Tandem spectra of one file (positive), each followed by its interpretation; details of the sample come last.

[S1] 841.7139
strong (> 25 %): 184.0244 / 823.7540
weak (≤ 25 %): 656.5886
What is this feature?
Best ion formula, uncertain: C49H98N2O6P+. A better scan would help confirm this. It comes off at 3891 s.

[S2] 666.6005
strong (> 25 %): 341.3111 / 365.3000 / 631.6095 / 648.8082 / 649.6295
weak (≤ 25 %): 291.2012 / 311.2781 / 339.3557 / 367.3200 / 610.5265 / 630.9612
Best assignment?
Best ion formula, uncertain: C41H80NO5+. Some main peaks are unassigned, so the spectrum may be mixed. It comes off at 3897 s.

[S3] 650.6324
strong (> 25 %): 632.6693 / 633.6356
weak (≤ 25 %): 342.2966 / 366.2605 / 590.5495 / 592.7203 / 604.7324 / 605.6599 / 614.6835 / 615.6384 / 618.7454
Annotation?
Likely inorganic or metal-containing ion. Confidence 0.65. It comes off at 3901 s.

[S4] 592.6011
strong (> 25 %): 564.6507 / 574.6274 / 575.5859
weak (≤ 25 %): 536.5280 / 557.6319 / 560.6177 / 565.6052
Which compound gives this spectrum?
Likely inorganic or metal-containing ion. Confidence 0.65. It comes off at 3908 s.

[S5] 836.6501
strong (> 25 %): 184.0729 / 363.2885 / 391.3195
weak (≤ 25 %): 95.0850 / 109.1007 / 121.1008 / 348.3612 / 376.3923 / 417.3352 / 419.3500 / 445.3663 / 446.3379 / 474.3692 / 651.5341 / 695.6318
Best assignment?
Best ion formula, uncertain: C49H91NO7P+. Confidence 0.78. It comes off at 3916 s.

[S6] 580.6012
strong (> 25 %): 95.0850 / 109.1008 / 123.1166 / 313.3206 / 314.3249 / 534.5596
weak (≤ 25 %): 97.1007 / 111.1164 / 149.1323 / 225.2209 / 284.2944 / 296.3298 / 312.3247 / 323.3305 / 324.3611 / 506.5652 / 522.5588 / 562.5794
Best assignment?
Best ion formula, uncertain: C38H78NO2+. A better scan would help confirm this. Confidence 0.73. It comes off at 3922 s.

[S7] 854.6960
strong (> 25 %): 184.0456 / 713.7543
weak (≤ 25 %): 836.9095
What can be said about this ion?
Best ion formula, uncertain: C50H97NO7P+. A better scan would help confirm this. It comes off at 3932 s.

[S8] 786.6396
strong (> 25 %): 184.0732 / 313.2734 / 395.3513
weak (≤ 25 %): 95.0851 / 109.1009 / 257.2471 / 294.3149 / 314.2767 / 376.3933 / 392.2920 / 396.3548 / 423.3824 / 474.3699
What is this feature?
Fragments with one fitting formula: 109.1009 C8H13+, 95.0851 C7H11+. It comes off at 3932 s.

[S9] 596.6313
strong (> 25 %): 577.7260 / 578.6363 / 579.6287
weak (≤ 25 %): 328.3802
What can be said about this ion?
Best ion formula, uncertain: C39H82NO2+. It comes off at 3934 s.

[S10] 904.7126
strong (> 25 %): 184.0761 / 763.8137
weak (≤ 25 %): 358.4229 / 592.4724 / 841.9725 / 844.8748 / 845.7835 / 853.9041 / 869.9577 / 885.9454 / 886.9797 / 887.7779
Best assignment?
Probably PC O-46:6, C54H98NO7P, as [M+H]+. Confidence 0.75. It comes off at 3936 s.

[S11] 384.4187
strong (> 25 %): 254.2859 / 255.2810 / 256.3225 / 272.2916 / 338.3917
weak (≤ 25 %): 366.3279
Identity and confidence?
Ion formula C25H54NO+; adduct and structure open. A better scan would help confirm this. It comes off at 3937 s.

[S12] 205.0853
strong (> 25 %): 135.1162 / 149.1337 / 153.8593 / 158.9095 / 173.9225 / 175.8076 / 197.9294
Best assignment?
Best ion formula, uncertain: C12H13O3+. A better scan would help confirm this. It comes off at 3939 s.

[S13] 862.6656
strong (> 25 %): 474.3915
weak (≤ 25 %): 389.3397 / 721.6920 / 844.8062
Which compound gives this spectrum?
Ion formula C51H93NO7P+; adduct and structure open. A better scan would help confirm this. Confidence 0.93. It comes off at 3940 s.

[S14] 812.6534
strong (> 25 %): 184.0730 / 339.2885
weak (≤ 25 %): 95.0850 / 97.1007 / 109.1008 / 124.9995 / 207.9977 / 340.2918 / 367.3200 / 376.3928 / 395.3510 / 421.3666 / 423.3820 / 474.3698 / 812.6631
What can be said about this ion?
Best ion formula, uncertain: C47H91NO7P+. Confidence 0.79. It comes off at 3942 s.

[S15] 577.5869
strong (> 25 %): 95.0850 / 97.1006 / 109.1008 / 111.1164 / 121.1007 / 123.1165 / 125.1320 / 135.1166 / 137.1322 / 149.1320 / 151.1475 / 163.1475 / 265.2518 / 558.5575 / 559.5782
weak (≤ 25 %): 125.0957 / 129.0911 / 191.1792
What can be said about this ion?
Ion C39H77O2+, likely [M+H]+ of C39H76O2; structure open. Confidence 0.80. It comes off at 3943 s.

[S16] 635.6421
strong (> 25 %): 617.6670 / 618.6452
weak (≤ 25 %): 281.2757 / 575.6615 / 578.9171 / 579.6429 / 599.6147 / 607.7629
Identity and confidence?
Likely inorganic or metal-containing ion. Confidence 0.65. It comes off at 3947 s.

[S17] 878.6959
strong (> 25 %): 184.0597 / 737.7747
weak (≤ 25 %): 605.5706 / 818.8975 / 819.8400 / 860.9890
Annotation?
A weak lead: PC 44:3, C52H98NO8P, [M+H-H2O]+. Confidence 0.58. It comes off at 3957 s.

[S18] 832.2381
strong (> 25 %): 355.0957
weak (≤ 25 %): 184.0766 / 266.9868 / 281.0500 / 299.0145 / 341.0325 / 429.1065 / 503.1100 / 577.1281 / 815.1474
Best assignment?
Likely siloxane background ion. A better scan would help confirm this. Confidence 0.93. It comes off at 3965 s.

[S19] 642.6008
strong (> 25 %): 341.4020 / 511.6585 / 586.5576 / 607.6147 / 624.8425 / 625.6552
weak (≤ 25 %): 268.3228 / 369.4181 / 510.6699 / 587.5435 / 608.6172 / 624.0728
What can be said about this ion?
Best ion formula, uncertain: C39H80NO5+. Some main peaks are unassigned, so the spectrum may be mixed. It comes off at 3967 s.

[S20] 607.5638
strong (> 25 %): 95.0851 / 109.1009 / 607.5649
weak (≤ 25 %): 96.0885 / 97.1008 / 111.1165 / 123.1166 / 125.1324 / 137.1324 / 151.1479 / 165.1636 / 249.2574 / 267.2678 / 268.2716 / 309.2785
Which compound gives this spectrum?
Ion formula C39H75O4+; adduct and structure open. Confidence 1.00. It comes off at 3968 s.

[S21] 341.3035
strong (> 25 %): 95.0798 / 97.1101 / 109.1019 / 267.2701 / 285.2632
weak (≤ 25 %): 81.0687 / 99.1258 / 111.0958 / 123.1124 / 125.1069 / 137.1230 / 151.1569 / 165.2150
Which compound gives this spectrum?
Ion formula C21H41O3+; adduct and structure open. A better scan would help confirm this. It comes off at 3971 s.

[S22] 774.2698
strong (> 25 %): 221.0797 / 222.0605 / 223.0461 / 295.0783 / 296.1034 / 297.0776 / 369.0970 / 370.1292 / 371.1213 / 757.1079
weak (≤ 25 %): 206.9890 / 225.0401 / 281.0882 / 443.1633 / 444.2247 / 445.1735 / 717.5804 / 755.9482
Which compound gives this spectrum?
Likely siloxane background ion. A better scan would help confirm this. Confidence 0.93. It comes off at 3973 s.

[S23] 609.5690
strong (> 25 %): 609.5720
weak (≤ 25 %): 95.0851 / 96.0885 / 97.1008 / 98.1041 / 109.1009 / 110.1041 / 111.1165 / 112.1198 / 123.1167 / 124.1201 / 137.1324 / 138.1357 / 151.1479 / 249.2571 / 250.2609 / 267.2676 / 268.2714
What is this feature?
Candidate ion formulas, none certain: C41H73N2O+ 0.12. Fragments with one fitting formula: 151.1479 C11H19+, 137.1324 C10H17+, 123.1167 C9H15+, 111.1165 C8H15+, 109.1009 C8H13+, 97.1008 C7H13+, 95.0851 C7H11+. It comes off at 3974 s.

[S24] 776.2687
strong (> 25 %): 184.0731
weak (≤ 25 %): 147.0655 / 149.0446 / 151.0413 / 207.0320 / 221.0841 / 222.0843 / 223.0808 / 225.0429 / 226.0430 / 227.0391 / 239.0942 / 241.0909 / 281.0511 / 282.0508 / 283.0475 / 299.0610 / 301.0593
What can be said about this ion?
Likely siloxane background ion. A better scan would help confirm this. Confidence 0.93. It comes off at 3975 s.

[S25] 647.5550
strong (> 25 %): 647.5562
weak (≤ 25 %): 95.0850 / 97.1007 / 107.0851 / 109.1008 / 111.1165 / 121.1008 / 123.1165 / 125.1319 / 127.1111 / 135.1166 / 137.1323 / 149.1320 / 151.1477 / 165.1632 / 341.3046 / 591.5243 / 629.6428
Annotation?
Best ion formula, uncertain: C39H76NaO5+. It comes off at 3976 s.

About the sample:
Species: Homo sapiens
Acquired on: LTQ Orbitrap Velos
Method: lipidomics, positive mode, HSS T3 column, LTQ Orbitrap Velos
Time: 0 h
Treatment: icMERS-CoV infection
Material: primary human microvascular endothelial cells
Extract: MPLEx chloroform phase (lipids)
Project: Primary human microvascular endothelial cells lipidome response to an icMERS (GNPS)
Keywords: omics, lipidomics, MERS-CoV
